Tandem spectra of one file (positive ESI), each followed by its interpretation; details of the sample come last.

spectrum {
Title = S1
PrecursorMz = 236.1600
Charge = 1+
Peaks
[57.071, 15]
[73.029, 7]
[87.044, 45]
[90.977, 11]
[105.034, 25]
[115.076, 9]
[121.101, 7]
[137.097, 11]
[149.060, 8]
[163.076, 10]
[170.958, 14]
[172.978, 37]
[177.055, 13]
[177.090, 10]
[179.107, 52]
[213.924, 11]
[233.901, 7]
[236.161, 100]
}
Fragments with one fitting formula: 115.076 C6H11O2+, 87.044 C4H7O2+, 73.029 C3H5O2+, 57.071 C4H9+. tR 3.0 min.

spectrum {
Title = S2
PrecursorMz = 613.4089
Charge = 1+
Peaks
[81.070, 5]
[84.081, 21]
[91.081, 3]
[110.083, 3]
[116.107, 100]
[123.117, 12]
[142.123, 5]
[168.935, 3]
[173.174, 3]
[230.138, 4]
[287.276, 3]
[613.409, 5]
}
Fragments: 142.123 C8H16NO+, 123.117 C9H15+, 116.107 C6H14NO+, 84.081 C5H10N+. Tentative composition C32H57N2O9+. tR 2.1 min.

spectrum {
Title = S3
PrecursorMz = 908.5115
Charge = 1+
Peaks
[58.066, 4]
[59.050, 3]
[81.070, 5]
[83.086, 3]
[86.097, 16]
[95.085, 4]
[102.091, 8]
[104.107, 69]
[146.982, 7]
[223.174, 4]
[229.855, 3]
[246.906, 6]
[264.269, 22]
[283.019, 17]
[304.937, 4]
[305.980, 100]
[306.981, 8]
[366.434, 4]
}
Fragments with one fitting formula: 104.107 C5H14NO+, 102.091 C5H12NO+, 86.097 C5H12N+. Possible markers: 104.107 (choline), 86.097 (leucine or isoleucine immonium). tR 5.4 min.

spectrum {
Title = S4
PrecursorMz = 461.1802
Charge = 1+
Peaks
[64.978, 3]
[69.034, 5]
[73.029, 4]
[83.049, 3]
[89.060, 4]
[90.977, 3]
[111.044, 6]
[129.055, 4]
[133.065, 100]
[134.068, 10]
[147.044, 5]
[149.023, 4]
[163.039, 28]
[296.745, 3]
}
Fragments with one fitting formula: 111.044 C6H7O2+. Formula candidates: C23H26N4NaO5+ (score 0.09, explains 87%). tR 2.9 min.

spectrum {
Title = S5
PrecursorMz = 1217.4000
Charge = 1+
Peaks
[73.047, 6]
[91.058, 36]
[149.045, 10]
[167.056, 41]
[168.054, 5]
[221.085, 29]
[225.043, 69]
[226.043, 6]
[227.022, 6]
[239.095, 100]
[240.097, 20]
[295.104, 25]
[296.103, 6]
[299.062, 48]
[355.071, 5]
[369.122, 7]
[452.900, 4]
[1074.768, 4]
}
Likely siloxane background ion. tR 7.6 min.

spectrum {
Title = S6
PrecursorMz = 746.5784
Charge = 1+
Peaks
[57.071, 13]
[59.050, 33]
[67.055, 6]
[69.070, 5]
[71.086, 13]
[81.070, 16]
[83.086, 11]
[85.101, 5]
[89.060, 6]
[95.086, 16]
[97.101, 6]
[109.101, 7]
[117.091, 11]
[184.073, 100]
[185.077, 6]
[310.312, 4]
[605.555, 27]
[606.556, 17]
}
Fragments with one fitting formula: 117.091 C6H13O2+, 109.101 C8H13+, 95.086 C7H11+, 83.086 C6H11+, 81.070 C6H9+, 71.086 C5H11+, 59.050 C3H7O+, 57.071 C4H9+. tR 5.6 min.

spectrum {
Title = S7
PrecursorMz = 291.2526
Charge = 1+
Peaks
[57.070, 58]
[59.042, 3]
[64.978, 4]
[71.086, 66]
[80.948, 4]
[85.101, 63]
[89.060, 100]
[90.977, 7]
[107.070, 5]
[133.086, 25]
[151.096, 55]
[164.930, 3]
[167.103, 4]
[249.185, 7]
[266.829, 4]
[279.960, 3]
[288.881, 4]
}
[M+H]+ of C16H34O4; probably 2-[2-(2-decoxyethoxy)ethoxy]ethanol, CCCCCCCCCCOCCOCCOCCO or a near isomer. tR 4.0 min.
Possible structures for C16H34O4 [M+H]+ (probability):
- 2-[2-(2-decoxyethoxy)ethoxy]ethanol, CCCCCCCCCCOCCOCCOCCO, p=0.73
- none of these, p=0.27

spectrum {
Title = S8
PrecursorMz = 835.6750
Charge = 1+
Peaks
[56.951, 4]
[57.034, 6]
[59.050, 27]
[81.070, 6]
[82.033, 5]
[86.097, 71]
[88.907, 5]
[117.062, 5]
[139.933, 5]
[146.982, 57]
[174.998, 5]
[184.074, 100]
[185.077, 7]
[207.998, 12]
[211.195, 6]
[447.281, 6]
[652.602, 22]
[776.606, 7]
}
Fragments with one fitting formula: 86.097 C5H12N+, 81.070 C6H9+, 59.050 C3H7O+, 57.034 C3H5O+. tR 5.1 min.

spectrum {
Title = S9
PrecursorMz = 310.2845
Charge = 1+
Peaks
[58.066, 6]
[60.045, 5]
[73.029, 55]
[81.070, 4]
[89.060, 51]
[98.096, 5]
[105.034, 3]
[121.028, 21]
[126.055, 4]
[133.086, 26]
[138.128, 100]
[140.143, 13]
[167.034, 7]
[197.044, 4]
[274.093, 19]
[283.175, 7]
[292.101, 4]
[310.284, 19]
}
Fragments with one fitting formula: 140.143 C9H18N+, 138.128 C9H16N+, 89.060 C4H9O2+, 73.029 C3H5O2+, 58.066 C3H8N+. Possible markers: 89.060 (polyethylene glycol unit). tR 0.3 min.

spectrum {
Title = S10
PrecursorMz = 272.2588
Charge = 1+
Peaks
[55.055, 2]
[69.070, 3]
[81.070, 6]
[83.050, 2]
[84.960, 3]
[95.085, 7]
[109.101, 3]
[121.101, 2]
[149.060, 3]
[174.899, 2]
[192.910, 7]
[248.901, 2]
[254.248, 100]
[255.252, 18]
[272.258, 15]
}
Losses from the precursor: H2O to 254.248. Fragments: 254.248 C16H32NO+, 95.085 C7H11+, 81.070 C6H9+. Likely formula C16H33NO2 ([M+H]+, ion C16H34NO2+). tR 2.6 min.

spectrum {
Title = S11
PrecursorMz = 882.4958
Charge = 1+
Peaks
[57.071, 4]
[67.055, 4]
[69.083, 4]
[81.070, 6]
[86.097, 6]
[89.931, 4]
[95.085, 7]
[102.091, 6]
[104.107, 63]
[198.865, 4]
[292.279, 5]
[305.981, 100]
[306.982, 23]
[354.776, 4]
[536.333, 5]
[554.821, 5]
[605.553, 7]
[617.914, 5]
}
Fragments with one fitting formula: 104.107 C5H14NO+, 102.091 C5H12NO+, 95.085 C7H11+, 86.097 C5H12N+, 81.070 C6H9+. Possible markers: 104.107 (choline). tR 5.3 min.

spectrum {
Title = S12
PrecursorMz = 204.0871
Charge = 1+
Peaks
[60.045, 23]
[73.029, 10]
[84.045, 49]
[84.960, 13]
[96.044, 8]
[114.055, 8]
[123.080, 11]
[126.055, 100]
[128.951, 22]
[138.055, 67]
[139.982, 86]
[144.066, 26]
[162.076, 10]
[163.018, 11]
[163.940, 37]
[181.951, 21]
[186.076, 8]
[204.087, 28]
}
Losses from the precursor: C2H4O2 to 144.066. Tentatively N-acetylglucosamine, CC(=O)NC1C(O)OC(CO)C(O)C1O or a related isomer (C8H15NO6, [M+H-H2O]+). tR 1.7 min.
Possible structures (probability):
- N-acetylglucosamine, CC(=O)NC1C(O)OC(CO)C(O)C1O as [M+H-H2O]+, p=0.10
- N-Acetyl-glucopyranosylamine, CC(=O)NC1OC(CO)C(O)C(O)C1O as [M+H-H2O]+, p=0.08
- CC1=NC2C(O1)OC(CO)C(O)C2O as [M+H]+, p=0.06
- N-Acetyl-D-Mannosamine, CC(=O)NC(C=O)C(O)C(O)C(O)CO as [M+H-H2O]+, p=0.04
- none of these, p=0.72

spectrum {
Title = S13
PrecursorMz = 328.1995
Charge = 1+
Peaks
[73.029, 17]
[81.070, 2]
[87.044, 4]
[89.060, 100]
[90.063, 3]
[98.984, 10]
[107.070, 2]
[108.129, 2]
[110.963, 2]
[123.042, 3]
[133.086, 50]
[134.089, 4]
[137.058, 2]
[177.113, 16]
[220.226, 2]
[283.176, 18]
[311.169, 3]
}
Fragments with one fitting formula: 133.086 C6H13O3+, 89.060 C4H9O2+, 73.029 C3H5O2+. Possible markers: 133.086 (polyethylene glycol unit), 89.060 (polyethylene glycol unit). tR 2.8 min.

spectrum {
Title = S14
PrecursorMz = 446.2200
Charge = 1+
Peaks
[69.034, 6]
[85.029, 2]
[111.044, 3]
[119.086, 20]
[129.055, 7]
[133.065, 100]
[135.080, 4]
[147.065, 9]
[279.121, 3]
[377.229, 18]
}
Fragments with one fitting formula: 119.086 C9H11+, 69.034 C4H5O+. tR 3.4 min.

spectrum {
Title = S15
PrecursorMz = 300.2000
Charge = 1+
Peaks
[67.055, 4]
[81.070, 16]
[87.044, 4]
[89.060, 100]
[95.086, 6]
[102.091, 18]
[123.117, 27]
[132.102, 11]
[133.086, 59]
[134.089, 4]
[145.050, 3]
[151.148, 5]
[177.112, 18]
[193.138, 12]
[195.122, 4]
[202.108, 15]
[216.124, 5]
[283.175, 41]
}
Losses from the precursor: NH3 to 283.175. [M+NH4]+ of C12H26O7, probably Hexaethylene glycol, OCCOCCOCCOCCOCCOCCO. tR 2.1 min.
Possible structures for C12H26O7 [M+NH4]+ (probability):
- Hexaethylene glycol, OCCOCCOCCOCCOCCOCCO, p=0.79
- none of these, p=0.21

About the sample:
Acquired on: Q Exactive
Sample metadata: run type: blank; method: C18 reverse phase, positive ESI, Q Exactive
